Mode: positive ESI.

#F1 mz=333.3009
151.097:100[C6H15O4+] 133.086:66 297.292:18 107.071:12[C4H11O3+] 266.249:9 97.101:6[C7H13+] 111.117:4[C8H15+] 302.225:3
-> [M+H]+ of C19H40O4; a weak lead is 2-[2-(2-tridecoxyethoxy)ethoxy]ethanol, CCCCCCCCCCCCCOCCOCCOCCO or something close to it. Likely class: Organooxygen compounds. RT 6.1 min.
Candidates for C19H40O4 [M+H]+, with the chance of each: 2-[2-(2-tridecoxyethoxy)ethoxy]ethanol, CCCCCCCCCCCCCOCCOCCOCCO 33%; 2-[2-[2-(11-methyldodecoxy)ethoxy]ethoxy]ethanol, CC(C)CCCCCCCCCCOCCOCCOCCO 8%; other 59%

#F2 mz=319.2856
283.276:100 151.097:94[C6H15O4+] 133.086:60 274.194:31 238.217:24 107.071:12[C4H11O3+] 273.224:5 123.080:5[C8H11O+] 97.102:4[C7H13+] 111.117:4[C8H15+] 109.101:4[C8H13+] 301.217:4 99.117:4 137.096:3
-> Tentative composition C18H39O4+. This spectrum alone may not be enough to confirm it. RT 5.5 min.

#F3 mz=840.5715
133.087:100[C6H13O3+] 277.217:78[C18H29O2+] 233.191:61[C16H25O+] 177.113:23[C8H17O4+] 165.092:20[C10H13O2+] 121.065:19[C8H9O+] 147.081:16[C10H11O+] 131.071:11[C6H11O3+] 259.207:8[C18H27O+] 149.097:7[C10H13O+] 175.098:7[C8H15O4+] 209.118:6[C12H17O3+] 191.108:5[C12H15O2+] 321.244:5[C20H33O3+] 117.092:5[C6H13O2+] 193.123:4 163.113:4 275.238:4 167.107:3
-> Likely formula C42H78O15 ([M+NH4]+, ion C42H82NO15+). RT 5.4 min.
Candidates for C42H78O15 [M+NH4]+, with the chance of each: Triton X-100.14, CC(C)(C)CC(C)(C)c1ccc(OCCOCCOCCOCCOCCOCCOCCOCCOCCOCCOCCOCCOCCOCCO)cc1 45%; CCCCCCCCc1ccc(OCCOCCOCCOCCOCCOCCOCCOCCOCCOCCOCCOCCOCCOCCO)cc1 15%; other 40%

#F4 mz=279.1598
149.024:100[C8H5O3+] 137.097:9[C9H13O+] 261.223:7 203.181:4 191.145:4 139.112:4 177.128:3 149.123:3 123.081:3
-> Likely formula C16H22O4 ([M+H]+, ion C16H23O4+). Likely class: Benzene and substituted derivatives. RT 6.2 min.
Candidates for C16H22O4 [M+H]+, with the chance of each: Dibutyl phthalate, CCCCOC(=O)c1ccccc1C(=O)OCCCC 30%; Diisobutyl phthalate, CC(C)COC(=O)c1ccccc1C(=O)OCC(C)C 7%; MEHP, CCCCC(CC)COC(=O)c1ccccc1C(=O)O 5%; other 58%

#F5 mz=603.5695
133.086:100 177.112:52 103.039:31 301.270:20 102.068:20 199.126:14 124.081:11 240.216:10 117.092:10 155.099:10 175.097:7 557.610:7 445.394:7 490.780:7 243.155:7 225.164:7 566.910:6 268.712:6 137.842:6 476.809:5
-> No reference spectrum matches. Candidate ion formulas, none certain: C35H75N2O5+ 0.48. Small ions: 117.092 C6H13O2+, 103.039 C4H7O3+. RT 5.0 min.

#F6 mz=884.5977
133.086:100[C6H13O3+] 277.217:78[C18H29O2+] 233.191:65[C16H25O+] 177.113:22[C8H17O4+] 121.065:21[C8H9O+] 147.081:19[C10H11O+] 165.092:18[C10H13O2+] 131.071:11[C6H11O3+] 149.097:9[C10H13O+] 259.206:9[C18H27O+] 175.097:7[C8H15O4+] 209.118:6[C12H17O3+] 191.108:6[C12H15O2+] 117.091:5[C6H13O2+] 163.112:4[C11H15O+] 275.238:4[C19H31O+] 193.123:4 321.244:4 211.134:3
-> Likely formula C44H82O16 ([M+NH4]+, ion C44H86NO16+). RT 5.4 min.
Candidates for C44H82O16 [M+NH4]+, with the chance of each: CC(C)(C)CC(C)(C)c1ccc(OCCOCCOCCOCCOCCOCCOCCOCCOCCOCCOCCOCCOCCOCCOCCO)cc1 42%; CCCCCCCCc1ccc(OCCOCCOCCOCCOCCOCCOCCOCCOCCOCCOCCOCCOCCOCCOCCO)cc1 12%; other 46%

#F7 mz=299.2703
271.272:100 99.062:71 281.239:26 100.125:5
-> Composition C17H35N2O2+; not identified further. This scan alone may not settle the call. RT 5.9 min.

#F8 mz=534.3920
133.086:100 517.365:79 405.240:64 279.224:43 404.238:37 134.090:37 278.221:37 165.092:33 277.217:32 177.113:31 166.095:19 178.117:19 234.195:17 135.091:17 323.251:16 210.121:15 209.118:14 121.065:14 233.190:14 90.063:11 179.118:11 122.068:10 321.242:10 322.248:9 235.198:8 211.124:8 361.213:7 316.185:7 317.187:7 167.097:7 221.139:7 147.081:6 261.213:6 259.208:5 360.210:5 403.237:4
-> Tentative composition C28H54NO8+. What was isolated is the M+2 isotope of that ion. RT 6.0 min.

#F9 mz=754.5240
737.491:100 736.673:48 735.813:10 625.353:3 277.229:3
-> Tentative composition C38H74NO13+. What was isolated is the M+2 isotope of that ion. RT 5.6 min.

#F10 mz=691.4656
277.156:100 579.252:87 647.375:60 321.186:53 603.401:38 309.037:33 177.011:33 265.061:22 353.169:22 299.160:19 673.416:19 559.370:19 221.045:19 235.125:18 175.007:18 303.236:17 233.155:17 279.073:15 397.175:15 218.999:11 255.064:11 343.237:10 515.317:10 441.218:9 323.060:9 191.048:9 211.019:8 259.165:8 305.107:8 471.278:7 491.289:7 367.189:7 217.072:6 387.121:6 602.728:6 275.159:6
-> Composition C36H67O12+; not identified further. This scan alone may not settle the call. Much of the strong signal is not assigned to this ion. RT 5.7 min.

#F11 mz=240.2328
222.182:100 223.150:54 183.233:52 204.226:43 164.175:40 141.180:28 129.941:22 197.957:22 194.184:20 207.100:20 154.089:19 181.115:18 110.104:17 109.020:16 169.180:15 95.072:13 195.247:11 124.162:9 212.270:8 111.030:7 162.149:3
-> Tentative composition C15H30NO+. This scan alone may not settle the call. Much of the strong signal is not assigned to this ion. RT 5.8 min.

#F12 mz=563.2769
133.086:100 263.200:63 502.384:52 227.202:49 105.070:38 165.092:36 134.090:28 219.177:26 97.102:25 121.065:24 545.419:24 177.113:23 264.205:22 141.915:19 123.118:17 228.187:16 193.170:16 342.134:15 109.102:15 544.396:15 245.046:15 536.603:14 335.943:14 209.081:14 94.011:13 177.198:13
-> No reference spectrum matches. No confident formula. Small ions: 165.092 C10H13O2+, 133.086 C6H13O3+, 123.118 C9H15+, 121.065 C8H9O+, 109.102 C8H13+, 105.070 C8H9+, 97.102 C7H13+. RT 5.6 min.

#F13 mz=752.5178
133.086:100[C6H13O3+] 277.217:79[C18H29O2+] 233.191:49[C16H25O+] 177.113:25[C8H17O4+] 165.092:19[C10H13O2+] 121.065:16[C8H9O+] 147.081:13[C10H11O+] 131.071:10[C6H11O3+] 259.207:8[C18H27O+] 209.118:7[C12H17O3+] 321.244:6[C20H33O3+] 191.107:6[C12H15O2+] 175.097:6[C8H15O4+] 149.097:5[C10H13O+] 211.134:4 221.139:4 167.107:4 193.123:3 275.239:3 163.112:3
-> [M+NH4]+ of C38H70O13; a weak lead is CC(C)(C)CC(C)(C)c1ccc(OCCOCCOCCOCCOCCOCCOCCOCCOCCOCCOCCOCCO)cc1 or something close to it. RT 5.6 min.
Candidates for C38H70O13 [M+NH4]+, with the chance of each: CC(C)(C)CC(C)(C)c1ccc(OCCOCCOCCOCCOCCOCCOCCOCCOCCOCCOCCOCCO)cc1 42%; CCCCCCCCc1ccc(OCCOCCOCCOCCOCCOCCOCCOCCOCCOCCOCCOCCO)cc1 17%; other 41%

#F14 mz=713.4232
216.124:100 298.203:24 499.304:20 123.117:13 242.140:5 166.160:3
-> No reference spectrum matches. Candidate ion formulas, none certain: C36H61N2O12+ 0.27. Small ions: 123.117 C9H15+. RT 5.7 min.

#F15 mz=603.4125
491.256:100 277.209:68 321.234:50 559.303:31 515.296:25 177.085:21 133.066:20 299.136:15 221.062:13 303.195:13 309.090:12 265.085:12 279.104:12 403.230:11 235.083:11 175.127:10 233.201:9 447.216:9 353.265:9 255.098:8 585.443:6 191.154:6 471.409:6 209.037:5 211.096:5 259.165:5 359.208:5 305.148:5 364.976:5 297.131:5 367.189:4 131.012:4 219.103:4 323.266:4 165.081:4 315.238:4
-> Tentative composition C32H59O10+. This scan alone may not settle the call. Much of the strong signal is not assigned to this ion. RT 5.9 min.

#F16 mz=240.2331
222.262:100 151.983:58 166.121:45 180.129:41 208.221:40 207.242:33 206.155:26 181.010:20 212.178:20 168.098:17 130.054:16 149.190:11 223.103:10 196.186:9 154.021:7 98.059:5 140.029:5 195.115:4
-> Tentative composition C15H30NO+. This scan alone may not settle the call. Much of the strong signal is not assigned to this ion. RT 5.4 min.

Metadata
Sample origin: Homo sapiens
Instrument: LTQ Orbitrap Velos
Preparation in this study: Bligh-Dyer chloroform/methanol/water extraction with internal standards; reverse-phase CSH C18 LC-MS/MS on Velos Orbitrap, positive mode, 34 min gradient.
Sample: time: 24 h; treatment: mock infection; strain: HEK293T-ACE2; material: cells
Title: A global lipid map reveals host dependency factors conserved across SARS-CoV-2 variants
